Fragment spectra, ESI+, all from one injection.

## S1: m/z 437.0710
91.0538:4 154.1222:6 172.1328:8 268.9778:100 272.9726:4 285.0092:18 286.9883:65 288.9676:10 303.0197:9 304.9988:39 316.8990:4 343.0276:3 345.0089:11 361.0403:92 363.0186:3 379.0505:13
Small ions: 172.1328 C9H18NO2+, 154.1222 C9H16NO+. No confident formula. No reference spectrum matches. tR 21.3 min.

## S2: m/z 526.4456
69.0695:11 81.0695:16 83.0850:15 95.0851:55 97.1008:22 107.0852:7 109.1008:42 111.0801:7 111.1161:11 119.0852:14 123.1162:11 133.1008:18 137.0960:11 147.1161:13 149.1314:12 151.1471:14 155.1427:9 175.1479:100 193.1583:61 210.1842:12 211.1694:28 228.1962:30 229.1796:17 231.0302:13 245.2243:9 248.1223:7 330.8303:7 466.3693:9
Formula candidates: C31H60NO5+ (score 0.90, explains 91%). Under C31H60NO5+: fragment formulas: 229.1796 C13H25O3+, 211.1694 C13H23O2+, 210.1842 C13H24NO+, 193.1583 C13H21O+, 175.1479 C13H19+, 155.1427 C10H19O+, 151.1471 C11H19+, 149.1314 C11H17+, 147.1161 C11H15+, 137.0960 C9H13O+, 133.1008 C10H13+, 123.1162 C9H15+, 119.0852 C9H11+, 111.1161 C8H15+, 111.0801 C7H11O+, 109.1008 C8H13+, 107.0852 C8H11+, 97.1008 C7H13+, 95.0851 C7H11+, 83.0850 C6H11+, 81.0695 C6H9+, 69.0695 C5H9+. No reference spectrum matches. tR 21.4 min.

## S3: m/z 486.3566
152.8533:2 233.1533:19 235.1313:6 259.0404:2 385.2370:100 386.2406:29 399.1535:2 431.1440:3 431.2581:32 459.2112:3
C30H48NO4+; most likely C30H44O4 as [M+NH4]+. No structure assigned. tR 21.6 min.
Peaks:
  233.1533 = C15H21O2+
  235.1313 = C14H19O3+
  385.2370 = C24H33O4+

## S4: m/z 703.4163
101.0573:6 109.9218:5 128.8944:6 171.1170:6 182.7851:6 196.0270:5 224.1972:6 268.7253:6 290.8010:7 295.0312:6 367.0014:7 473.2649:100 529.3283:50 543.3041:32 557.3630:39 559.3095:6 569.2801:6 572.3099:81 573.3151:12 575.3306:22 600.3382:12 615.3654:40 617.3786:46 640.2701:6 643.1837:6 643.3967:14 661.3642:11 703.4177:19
Small ions: 171.1170 C13H15+. Formula candidates: C33H64N2NaO10S+ (score 0.19, explains 82%). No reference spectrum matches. tR 21.6 min.

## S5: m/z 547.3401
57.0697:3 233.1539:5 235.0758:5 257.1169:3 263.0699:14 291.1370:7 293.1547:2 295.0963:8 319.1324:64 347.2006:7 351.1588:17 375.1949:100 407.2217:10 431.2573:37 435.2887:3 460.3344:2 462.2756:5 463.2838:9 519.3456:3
Best ion formula, uncertain: C35H47O5+. A better scan would help confirm this. tR 21.6 min.
Peaks:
  233.1539 = C15H21O2+
  263.0699 = C17H11O3+
  291.1370 = C20H19O2+
  295.0963 = C18H15O4+
  319.1324 = C21H19O3+
  347.2006 = C24H27O2+
  351.1588 = C22H23O4+
  375.1949 = C25H27O3+
  407.2217 = C26H31O4+
  431.2573 = C29H35O3+
  463.2838 = C30H39O4+

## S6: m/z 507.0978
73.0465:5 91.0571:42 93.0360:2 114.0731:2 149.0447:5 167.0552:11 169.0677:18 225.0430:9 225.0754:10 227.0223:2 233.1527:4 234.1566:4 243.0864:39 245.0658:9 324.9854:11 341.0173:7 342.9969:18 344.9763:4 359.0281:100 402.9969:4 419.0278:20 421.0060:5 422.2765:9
Likely siloxane background ion. tR 21.6 min.

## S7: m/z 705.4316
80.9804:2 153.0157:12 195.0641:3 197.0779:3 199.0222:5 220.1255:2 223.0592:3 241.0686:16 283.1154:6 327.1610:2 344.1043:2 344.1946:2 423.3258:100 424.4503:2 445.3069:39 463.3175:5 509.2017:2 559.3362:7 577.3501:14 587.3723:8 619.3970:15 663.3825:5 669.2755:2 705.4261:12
Best ion formula, uncertain: C41H62NaO8+. tR 21.7 min.
Peaks:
  153.0157 = C5H6NaO4+
  283.1154 = C12H20NaO6+
  423.3258 = C29H43O2+
  445.3069 = C29H42NaO2+
  463.3175 = C29H44NaO3+
  559.3362 = C34H48NaO5+
  587.3723 = C38H51O5+
  705.4261 = C41H62NaO8+ precursor

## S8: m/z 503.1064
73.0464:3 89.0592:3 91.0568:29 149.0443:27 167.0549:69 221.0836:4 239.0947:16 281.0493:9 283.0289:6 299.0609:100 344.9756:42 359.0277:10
Likely siloxane background ion. tR 21.7 min.

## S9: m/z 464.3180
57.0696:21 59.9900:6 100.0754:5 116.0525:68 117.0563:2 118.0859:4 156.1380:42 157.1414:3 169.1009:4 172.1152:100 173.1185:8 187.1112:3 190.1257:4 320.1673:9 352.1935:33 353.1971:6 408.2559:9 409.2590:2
C27H46NO3S+; most likely C27H45NO3S as [M+H]+. No structure assigned. tR 21.8 min.
Peaks:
  57.0696 = C4H9+
  59.9900 = CH2NS+
  100.0754 = C5H10NO+
  116.0525 = C5H10NS+
  156.1380 = C9H18NO+
  172.1152 = C9H18NS+
  190.1257 = C9H20NOS+
  320.1673 = C18H26NO2S+
  352.1935 = C19H30NO3S+
  408.2559 = C23H38NO3S+

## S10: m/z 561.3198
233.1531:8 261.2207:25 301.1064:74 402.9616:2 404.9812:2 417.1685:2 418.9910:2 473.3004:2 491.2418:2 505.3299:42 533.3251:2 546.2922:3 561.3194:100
Formula candidates: C35H45O6+ (score 0.53, explains 64%). If right, neutral C35H44O6, [M+H]+. Under C35H45O6+: main product ions: 505.3299 C33H45O4+, 301.1064 C17H17O5+, 261.2207 C18H29O+, 233.1531 C15H21O2+. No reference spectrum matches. tR 21.9 min.

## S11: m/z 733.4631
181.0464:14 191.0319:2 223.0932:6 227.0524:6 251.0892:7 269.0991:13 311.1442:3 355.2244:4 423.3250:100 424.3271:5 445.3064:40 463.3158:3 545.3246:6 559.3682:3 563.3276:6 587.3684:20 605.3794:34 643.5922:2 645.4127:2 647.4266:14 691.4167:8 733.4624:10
C43H66NaO8+; most likely C43H66O8 as [M+Na]+. No structure assigned. tR 22.0 min.
Peaks:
  181.0464 = C7H10NaO4+
  223.0932 = C10H16NaO4+
  227.0524 = C8H12NaO6+
  251.0892 = C11H16NaO5+
  269.0991 = C11H18NaO6+
  423.3250 = C29H43O2+
  445.3064 = C29H42NaO2+
  587.3684 = C36H52NaO5+
  605.3794 = C36H54NaO6+
  691.4167 = C40H60NaO8+
  733.4624 = C43H66NaO8+ precursor

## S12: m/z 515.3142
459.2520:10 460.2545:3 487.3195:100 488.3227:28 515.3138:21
Precursor loses CO to 487.3195, C4H8 to 459.2520. Formula candidates: C34H43O4+ (score 0.52, explains 68%). If right, neutral C34H42O4, [M+H]+. Under C34H43O4+: fragments: 487.3195 C33H43O3+, 459.2520 C30H35O4+. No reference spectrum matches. tR 22.0 min.

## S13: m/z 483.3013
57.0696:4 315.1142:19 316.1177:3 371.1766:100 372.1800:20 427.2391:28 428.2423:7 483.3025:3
C30H44O3P+; most likely C30H43O3P as [M+H]+. No structure assigned. Class: Benzene and substituted derivatives. tR 22.1 min.
Structure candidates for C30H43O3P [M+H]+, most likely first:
  CC(C)(C)c1cc2c(c(C(C)(C)C)c1)OP(C=O)Oc1c(cc(C(C)(C)C)cc1C(C)(C)C)C2 (0.21)
  none of these (0.79)
Peaks:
  315.1142 = C18H20O3P+
  371.1766 = C22H28O3P+
  427.2391 = C26H36O3P+
  483.3025 = C30H44O3P+ precursor

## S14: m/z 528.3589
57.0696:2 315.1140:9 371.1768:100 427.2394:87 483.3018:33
Precursor loses C2H7N to 483.3018. Formula candidates: C32H51NO3P+ (score 0.28, explains 100%). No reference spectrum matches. tR 22.1 min.

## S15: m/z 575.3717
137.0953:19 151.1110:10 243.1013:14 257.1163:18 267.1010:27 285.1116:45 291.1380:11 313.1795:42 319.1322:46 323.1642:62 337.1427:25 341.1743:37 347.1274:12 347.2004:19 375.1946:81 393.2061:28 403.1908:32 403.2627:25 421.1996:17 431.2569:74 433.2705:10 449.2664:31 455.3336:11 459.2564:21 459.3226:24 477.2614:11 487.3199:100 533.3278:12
Formula candidates: C37H51O5+ (score 0.83, explains 92%). Under C37H51O5+: assigned ions: 487.3199 C33H43O3+, 477.2614 C30H37O5+, 449.2664 C29H37O4+, 431.2569 C29H35O3+, 421.1996 C26H29O5+, 403.2627 C28H35O2+, 403.1908 C26H27O4+, 393.2061 C25H29O4+, 375.1946 C25H27O3+, 347.2004 C24H27O2+, 347.1274 C22H19O4+, 341.1743 C21H25O4+, 337.1427 C21H21O4+, 323.1642 C21H23O3+, 319.1322 C21H19O3+, 313.1795 C20H25O3+, 291.1380 C20H19O2+, 285.1116 C17H17O4+, 267.1010 C17H15O3+, 257.1163 C16H17O3+, 243.1013 C15H15O3+, 151.1110 C10H15O+, 137.0953 C9H13O+. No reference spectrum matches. tR 22.2 min.

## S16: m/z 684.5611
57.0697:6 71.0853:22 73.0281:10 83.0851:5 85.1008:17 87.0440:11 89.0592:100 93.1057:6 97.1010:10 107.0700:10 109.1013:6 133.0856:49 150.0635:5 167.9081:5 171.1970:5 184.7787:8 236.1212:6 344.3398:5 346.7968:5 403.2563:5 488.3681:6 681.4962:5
Tentatively CCCCCCCCCCCCCCCCCCOCCOCCOCCOCCOCCOCCOCCOCCOCCO or a related isomer (C36H74O10, [M+NH4]+). Class: Organooxygen compounds. tR 22.4 min.
Structure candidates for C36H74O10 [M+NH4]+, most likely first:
  CCCCCCCCCCCCCCCCCCOCCOCCOCCOCCOCCOCCOCCOCCOCCO (0.63)
  none of these (0.37)
Peaks:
  57.0697 = C4H9+
  71.0853 = C5H11+
  73.0281 = C3H5O2+
  83.0851 = C6H11+
  85.1008 = C6H13+
  87.0440 = C4H7O2+
  97.1010 = C7H13+
  107.0700 = C4H11O3+
  109.1013 = C8H13+

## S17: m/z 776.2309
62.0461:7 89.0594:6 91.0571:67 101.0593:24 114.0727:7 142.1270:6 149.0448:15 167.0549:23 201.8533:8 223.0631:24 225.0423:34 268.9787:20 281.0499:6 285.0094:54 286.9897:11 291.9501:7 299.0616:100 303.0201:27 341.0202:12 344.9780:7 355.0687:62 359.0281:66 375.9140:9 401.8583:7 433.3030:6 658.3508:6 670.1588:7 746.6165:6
Likely siloxane background ion. tR 22.8 min.

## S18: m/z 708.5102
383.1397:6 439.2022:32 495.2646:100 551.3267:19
Formula candidates: C44H71NO4P+ (score 0.16, explains 95%). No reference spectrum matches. tR 22.9 min.

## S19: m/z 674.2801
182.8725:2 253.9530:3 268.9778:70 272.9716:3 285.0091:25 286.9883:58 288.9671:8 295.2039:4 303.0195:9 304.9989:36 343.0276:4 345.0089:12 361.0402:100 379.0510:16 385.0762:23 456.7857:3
Formula candidates: C29H49NNaO13S+ (score 0.18, explains 92%). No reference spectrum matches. tR 23.1 min.

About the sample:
Mass spectrometer: Q Exactive
Sample: run type: blank
Study: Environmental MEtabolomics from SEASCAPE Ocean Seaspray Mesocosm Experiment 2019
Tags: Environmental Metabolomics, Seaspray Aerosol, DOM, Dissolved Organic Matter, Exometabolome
